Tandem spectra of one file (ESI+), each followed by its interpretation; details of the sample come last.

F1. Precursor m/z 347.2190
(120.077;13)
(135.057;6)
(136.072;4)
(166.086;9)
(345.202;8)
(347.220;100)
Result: Best ion formula, uncertain: C19H32NaO4+. This ion alone may not settle the call. RT = 7.9 min

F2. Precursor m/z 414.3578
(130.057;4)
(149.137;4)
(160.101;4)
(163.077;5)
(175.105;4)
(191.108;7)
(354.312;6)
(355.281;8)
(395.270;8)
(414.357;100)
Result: Best ion formula, uncertain: C24H48NO4+. RT = 7.9 min

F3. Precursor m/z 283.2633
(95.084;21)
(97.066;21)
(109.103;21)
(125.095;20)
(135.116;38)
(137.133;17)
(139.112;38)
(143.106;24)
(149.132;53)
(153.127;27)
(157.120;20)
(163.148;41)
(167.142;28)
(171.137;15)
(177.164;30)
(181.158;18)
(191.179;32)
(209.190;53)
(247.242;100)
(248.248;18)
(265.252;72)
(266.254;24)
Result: C18H35O2+; most likely C18H34O2 as [M+H]+. No structure assigned. Class: Fatty Acyls. Estimated probability 0.81. RT = 8.0 min.
Peak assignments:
  97.066: C6H9O+
  125.095: C8H13O+
  135.116: C10H15+
  137.133: C10H17+
  139.112: C9H15O+
  143.106: C8H15O2+
  149.132: C11H17+
  153.127: C10H17O+
  167.142: C11H19O+
  171.137: C10H19O2+
  181.158: C12H21O+
  209.190: C14H25O+ loss of C4H10O
  247.242: C18H31+ loss of 2 H2O
  265.252: C18H33O+ loss of H2O

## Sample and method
Source: Homo sapiens
Acquired on: maXis
Study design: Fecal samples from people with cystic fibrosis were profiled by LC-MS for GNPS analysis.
Clinical group: cystic fibrosis
Material: feces
Data set: CF Fecal study
Accession: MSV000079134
